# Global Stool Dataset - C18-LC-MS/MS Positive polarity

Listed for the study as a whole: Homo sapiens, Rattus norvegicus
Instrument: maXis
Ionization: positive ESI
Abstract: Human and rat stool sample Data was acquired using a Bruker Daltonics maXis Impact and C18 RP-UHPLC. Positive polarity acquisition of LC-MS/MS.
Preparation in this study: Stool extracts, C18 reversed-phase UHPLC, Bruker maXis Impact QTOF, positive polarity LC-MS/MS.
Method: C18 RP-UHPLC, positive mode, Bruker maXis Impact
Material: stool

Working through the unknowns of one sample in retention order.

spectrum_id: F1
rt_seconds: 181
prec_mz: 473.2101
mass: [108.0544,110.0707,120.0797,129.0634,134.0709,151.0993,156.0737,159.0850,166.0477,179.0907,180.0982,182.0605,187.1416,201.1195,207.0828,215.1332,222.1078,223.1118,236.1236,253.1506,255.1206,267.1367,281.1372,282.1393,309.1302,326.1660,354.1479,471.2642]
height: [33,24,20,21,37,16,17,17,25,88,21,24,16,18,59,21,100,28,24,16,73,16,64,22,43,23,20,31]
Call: Low-mass fragments fit 120.0797 C8H10N+, 108.0544 C5H6N3+. Commonly read as 120.0797 (phenylalanine immonium), though other structures fit. No formula scored well. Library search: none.

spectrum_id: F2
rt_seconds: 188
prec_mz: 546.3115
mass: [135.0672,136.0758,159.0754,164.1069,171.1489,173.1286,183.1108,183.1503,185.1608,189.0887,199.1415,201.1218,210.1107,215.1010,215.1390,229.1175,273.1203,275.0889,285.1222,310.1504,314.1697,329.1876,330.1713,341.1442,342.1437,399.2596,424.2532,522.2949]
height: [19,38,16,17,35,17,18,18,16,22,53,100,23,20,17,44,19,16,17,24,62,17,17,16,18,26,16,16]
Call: Low-mass fragments fit 171.1489 C9H19N2O+, 164.1069 C10H14NO+, 159.0754 C6H11N2O3+, 136.0758 C8H10NO+. Commonly read as 136.0758 (tyrosine immonium), though other structures fit. No formula scored well. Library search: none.

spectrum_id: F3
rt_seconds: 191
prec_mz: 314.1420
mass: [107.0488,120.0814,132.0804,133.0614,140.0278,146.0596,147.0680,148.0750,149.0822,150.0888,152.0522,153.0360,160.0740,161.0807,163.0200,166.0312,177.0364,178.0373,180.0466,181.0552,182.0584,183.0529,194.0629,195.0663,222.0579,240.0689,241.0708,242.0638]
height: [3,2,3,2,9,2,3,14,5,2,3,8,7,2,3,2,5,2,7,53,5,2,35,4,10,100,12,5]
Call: Likely formula C15H23NO4S ([M+H]+, ion C15H24NO4S+).
Fragment ions: m/z 240.0689 C11H14NO3S+ (C4H10O lost); m/z 194.0629 C10H12NOS+ (C5H12O3 lost); m/z 181.0552 C9H11NOS+•; m/z 180.0466 C9H10NOS+ (C6H14O3 lost); m/z 160.0740 C10H10NO+ (C5H14O3S lost); m/z 153.0360 C8H9OS+ (C7H15NO3 lost); m/z 148.0750 C9H10NO+ (C6H14O3S lost)

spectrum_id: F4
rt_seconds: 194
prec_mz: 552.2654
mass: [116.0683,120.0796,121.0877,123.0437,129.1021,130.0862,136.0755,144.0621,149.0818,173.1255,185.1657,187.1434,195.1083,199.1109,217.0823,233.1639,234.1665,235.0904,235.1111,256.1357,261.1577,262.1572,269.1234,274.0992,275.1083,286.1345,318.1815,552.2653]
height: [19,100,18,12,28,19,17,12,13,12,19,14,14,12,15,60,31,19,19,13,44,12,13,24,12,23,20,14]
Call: Likely formula C25H37N5O9 ([M+H]+, ion C25H38N5O9+). This scan alone may not settle the call.
Fragment ions: m/z 552.2653 C25H38N5O9+ (precursor); m/z 275.1083 C7H19N2O9+; m/z 274.0992 C5H16N5O8+; m/z 262.1572 C19H20N+; m/z 261.1577 C15H21N2O2+; m/z 235.1111 C17H15O+; m/z 233.1639 C14H21N2O+; m/z 217.0823 C8H13N2O5+; m/z 199.1109 C14H15O+; m/z 195.1083 C5H15N4O4+; m/z 187.1434 C9H19N2O2+; m/z 149.0818 C7H9N4+; m/z 136.0755 C8H10NO+; m/z 130.0862 C6H12NO2+; m/z 129.1021 C6H13N2O+; m/z 123.0437 C7H7O2+; m/z 121.0877 C8H11N+•; m/z 120.0796 C8H10N+

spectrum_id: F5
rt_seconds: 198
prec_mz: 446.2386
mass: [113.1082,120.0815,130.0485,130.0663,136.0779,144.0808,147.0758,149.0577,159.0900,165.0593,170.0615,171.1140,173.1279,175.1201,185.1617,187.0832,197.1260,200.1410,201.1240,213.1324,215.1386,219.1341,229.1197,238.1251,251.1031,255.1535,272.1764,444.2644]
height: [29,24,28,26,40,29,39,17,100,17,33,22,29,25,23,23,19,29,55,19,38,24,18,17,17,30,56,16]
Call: Low-mass fragments fit 147.0758 C5H11N2O3+, 144.0808 C10H10N+. No formula scored well. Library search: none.

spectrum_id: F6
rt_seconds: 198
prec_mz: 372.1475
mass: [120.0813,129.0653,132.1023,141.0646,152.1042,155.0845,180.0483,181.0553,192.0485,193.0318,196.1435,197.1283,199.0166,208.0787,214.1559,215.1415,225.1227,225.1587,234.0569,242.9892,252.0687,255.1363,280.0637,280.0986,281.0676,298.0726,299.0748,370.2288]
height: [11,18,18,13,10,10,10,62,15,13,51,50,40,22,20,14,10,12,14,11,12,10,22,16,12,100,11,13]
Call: Low-mass fragments fit 155.0845 C12H11+, 141.0646 C6H9N2O2+, 132.1023 C6H14NO2+, 129.0653 C5H9N2O2+, 120.0813 C8H10N+. No formula scored well. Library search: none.

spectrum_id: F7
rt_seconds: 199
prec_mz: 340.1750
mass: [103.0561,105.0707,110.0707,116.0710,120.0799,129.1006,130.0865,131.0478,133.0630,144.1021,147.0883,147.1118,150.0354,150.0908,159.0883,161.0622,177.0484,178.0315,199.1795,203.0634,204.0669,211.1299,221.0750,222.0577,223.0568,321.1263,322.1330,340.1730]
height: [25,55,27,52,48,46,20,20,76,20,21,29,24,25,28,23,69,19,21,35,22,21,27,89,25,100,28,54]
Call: Low-mass fragments fit 147.1118 C6H15N2O2+, 144.1021 C7H14NO2+, 130.0865 C6H12NO2+, 120.0799 C8H10N+, 116.0710 C5H10NO2+. Commonly read as 120.0799 (phenylalanine immonium), though other structures fit. No formula scored well. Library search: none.

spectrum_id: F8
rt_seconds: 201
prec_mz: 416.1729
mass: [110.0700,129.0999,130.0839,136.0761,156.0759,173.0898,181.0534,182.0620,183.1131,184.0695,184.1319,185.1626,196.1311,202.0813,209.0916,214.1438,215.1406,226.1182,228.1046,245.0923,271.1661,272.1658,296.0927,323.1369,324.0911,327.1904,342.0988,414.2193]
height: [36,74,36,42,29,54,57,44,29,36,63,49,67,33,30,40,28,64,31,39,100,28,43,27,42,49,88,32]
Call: Low-mass fragments fit 136.0761 C8H10NO+, 110.0700 C5H8N3+. Commonly read as 136.0761 (tyrosine immonium), 110.0700 (histidine immonium), though other structures fit. No formula scored well. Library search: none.

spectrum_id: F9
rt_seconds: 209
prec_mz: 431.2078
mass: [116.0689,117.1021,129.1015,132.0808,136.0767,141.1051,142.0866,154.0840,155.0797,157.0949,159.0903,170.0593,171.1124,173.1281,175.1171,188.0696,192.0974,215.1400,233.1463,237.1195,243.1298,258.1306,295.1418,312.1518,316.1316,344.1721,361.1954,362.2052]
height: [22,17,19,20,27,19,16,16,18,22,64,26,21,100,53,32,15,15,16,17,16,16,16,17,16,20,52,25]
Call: Low-mass fragments fit 159.0903 C10H11N2+, 142.0866 C7H12NO2+, 132.0808 C9H10N+, 117.1021 C5H13N2O+. Commonly read as 159.0903 (tryptophan immonium), though other structures fit. No formula scored well. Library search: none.

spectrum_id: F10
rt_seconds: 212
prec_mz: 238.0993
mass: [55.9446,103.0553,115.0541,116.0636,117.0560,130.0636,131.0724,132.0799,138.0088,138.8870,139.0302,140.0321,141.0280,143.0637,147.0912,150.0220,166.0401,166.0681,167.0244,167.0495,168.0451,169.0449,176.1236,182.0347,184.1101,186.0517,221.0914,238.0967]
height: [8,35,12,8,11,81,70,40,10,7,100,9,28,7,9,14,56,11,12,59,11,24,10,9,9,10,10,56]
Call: The ion is C13H17ClNO+.
Fragment ions: m/z 238.0967 C13H17ClNO+ (precursor); m/z 167.0495 C9H10ClN+•; m/z 167.0244 C9H8ClO+ (C4H9N lost); m/z 166.0401 C9H9ClN+ (C4H8O lost); m/z 150.0220 C9H7Cl+•; m/z 139.0302 C8H8Cl+ (C5H9NO lost); m/z 132.0799 C9H10N+ (C4H7ClO lost); m/z 131.0724 C9H9N+•; m/z 130.0636 C9H8N+ (C4H9ClO lost); m/z 117.0560 C8H7N+•; m/z 115.0541 C9H7+ (C4H10ClNO lost)
Chance of each structure for C13H18ClNO2 [M+H-H2O]+: 0.30 Radafaxine, CC1NC(C)(C)COC1(O)c1cccc(Cl)c1; 0.21 hydroxybupropion, CC(NC(C)(C)CO)C(=O)c1cccc(Cl)c1; 0.49 other

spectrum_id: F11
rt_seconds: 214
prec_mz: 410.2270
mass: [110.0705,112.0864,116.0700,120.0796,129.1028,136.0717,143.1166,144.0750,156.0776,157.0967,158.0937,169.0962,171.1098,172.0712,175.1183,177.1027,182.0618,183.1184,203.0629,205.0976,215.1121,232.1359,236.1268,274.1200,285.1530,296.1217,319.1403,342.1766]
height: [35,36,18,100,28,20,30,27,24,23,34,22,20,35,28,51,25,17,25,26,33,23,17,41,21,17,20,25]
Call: Low-mass fragments fit 120.0796 C8H10N+, 116.0700 C5H10NO2+, 110.0705 C5H8N3+. Commonly read as 120.0796 (phenylalanine immonium), 110.0705 (histidine immonium), though other structures fit. No formula scored well. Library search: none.

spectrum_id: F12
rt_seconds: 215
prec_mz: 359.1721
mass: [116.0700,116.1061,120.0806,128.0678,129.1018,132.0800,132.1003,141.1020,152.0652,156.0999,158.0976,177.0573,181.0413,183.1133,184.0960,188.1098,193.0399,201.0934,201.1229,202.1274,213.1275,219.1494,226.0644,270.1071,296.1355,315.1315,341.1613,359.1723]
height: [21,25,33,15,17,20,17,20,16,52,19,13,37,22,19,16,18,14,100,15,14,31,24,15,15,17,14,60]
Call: Mass differences fit H2O to 341.1613. Low-mass fragments fit 141.1020 C7H13N2O+, 132.0800 C9H10N+, 120.0806 C8H10N+, 116.0700 C5H10NO2+. Commonly read as 120.0806 (phenylalanine immonium), though other structures fit. No formula scored well. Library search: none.

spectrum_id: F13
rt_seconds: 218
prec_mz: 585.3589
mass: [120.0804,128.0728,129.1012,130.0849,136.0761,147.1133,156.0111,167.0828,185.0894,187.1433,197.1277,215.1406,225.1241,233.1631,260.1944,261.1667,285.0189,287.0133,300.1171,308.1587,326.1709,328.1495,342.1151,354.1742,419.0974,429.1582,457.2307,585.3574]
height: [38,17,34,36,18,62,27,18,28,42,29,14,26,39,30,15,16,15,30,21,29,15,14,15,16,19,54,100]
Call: Low-mass fragments fit 136.0761 C8H10NO+, 120.0804 C8H10N+. Commonly read as 136.0761 (tyrosine immonium), 120.0804 (phenylalanine immonium), though other structures fit. No formula scored well. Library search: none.

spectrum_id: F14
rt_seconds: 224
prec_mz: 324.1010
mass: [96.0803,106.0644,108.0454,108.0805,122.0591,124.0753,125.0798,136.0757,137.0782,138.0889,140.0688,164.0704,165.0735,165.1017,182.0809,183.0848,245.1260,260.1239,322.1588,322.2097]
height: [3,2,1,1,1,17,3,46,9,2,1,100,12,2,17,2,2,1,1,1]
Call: Ion formula probably C14H18N3O4S+.
Fragment ions: m/z 182.0809 C9H12NO3+ (C5H6N2OS lost); m/z 164.0704 C9H10NO2+ (C5H8N2O2S lost); m/z 136.0757 C8H10NO+ (C6H8N2O3S lost); m/z 124.0753 C7H10NO+
Chance of each structure for C14H17N3O4S [M+H]+: 0.14 Cc1cc(=O)cc(C)n1CC(=O)NCCN1C(=O)CSC1=O; 0.04 CC(=O)c1c(C)[nH]c(C(=O)NCCN2C(=O)CSC2=O)c1C; 0.82 other

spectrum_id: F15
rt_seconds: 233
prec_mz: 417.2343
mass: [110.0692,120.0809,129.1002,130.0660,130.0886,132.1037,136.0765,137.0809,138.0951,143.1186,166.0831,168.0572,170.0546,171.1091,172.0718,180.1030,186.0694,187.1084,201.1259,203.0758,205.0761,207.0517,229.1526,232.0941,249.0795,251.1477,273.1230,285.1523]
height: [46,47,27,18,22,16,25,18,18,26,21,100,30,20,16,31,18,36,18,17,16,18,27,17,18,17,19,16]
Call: Low-mass fragments fit 170.0546 C6H8N3O3+, 120.0809 C8H10N+. Commonly read as 120.0809 (phenylalanine immonium), though other structures fit. No formula scored well. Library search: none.

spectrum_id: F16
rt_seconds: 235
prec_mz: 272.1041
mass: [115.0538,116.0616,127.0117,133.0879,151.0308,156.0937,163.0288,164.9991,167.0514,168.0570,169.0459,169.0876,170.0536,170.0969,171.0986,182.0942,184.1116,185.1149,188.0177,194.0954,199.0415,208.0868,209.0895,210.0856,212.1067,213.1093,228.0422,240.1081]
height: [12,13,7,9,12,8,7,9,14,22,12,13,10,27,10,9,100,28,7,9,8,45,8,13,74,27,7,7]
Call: Likely formula C13H18ClNO3 ([M+H]+, ion C13H19ClNO3+). This scan alone may not settle the call.
Fragment ions: m/z 228.0422 C10H11ClNO3+ (C3H8 lost); m/z 208.0868 C12H15ClN+ (CH2O2 + H2O lost); m/z 184.1116 C13H14N+ (H5ClO3 lost); m/z 169.0876 C12H11N+•; m/z 168.0570 C9H11ClN+ (C4H8O3 lost); m/z 151.0308 C9H8Cl+ (C4H11NO3 lost); m/z 116.0616 C9H8+•; m/z 115.0538 C9H7+ (C4H12ClNO3 lost)
Chance of each structure for C13H18ClNO3 [M+H]+: 0.08 CC(NC(C)(C)C(=O)O)C(O)c1cccc(Cl)c1 (in silico); 0.06 CCC(NC(C)C(O)c1ccc(Cl)cc1)C(=O)O; 0.86 other

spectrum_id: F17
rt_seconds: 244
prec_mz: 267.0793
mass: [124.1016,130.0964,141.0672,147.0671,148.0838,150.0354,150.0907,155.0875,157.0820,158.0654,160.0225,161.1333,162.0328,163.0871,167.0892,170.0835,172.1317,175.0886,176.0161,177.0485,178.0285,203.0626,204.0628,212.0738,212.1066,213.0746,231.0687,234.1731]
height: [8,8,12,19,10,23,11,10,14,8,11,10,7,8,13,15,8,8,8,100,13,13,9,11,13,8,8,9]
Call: Ion formula probably C12H15N2O3S+.
Fragment ions: m/z 212.0738 C10H14NO2S+ (C2HNO lost); m/z 203.0626 C11H11N2S+ (CH2O2 + H2O lost); m/z 177.0485 C9H9N2S+ (C3H6O3 lost); m/z 176.0161 C9H6NOS+ (C3H9NO2 lost); m/z 170.0835 C11H10N2+•; m/z 167.0892 C10H15S+ (C2N2O3 lost); m/z 155.0875 C9H15S+ (C3N2O3 lost); m/z 150.0907 C9H12NO+ (C3H3NO2S lost); m/z 147.0671 C9H9NO+•
Chance of each structure for C12H14N2O3S [M+H]+: 0.15 CCOC(=O)C1=C(C)NC(=O)NC1c1cccs1; 0.85 other

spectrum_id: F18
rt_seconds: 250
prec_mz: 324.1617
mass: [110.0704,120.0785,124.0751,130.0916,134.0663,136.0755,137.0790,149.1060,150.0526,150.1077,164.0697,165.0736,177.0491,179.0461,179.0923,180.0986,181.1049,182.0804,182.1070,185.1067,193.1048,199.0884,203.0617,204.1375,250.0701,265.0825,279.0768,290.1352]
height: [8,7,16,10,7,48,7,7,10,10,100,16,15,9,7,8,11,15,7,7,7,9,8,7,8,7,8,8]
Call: Low-mass fragments fit 136.0755 C8H10NO+, 110.0704 C5H8N3+. Commonly read as 136.0755 (tyrosine immonium), though other structures fit. No formula scored well. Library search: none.

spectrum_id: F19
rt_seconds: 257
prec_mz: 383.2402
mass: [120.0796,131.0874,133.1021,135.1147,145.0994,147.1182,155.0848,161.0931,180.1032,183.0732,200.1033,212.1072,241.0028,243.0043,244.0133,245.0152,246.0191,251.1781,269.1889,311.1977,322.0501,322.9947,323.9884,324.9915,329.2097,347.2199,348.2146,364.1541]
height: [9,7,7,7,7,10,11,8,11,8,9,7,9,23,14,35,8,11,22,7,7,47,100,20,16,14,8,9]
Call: Mass differences fit 2 H2O to 347.2199, 3 H2O to 329.2097. Low-mass fragments fit 155.0848 C12H11+, 120.0796 C8H10N+. No formula scored well. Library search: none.
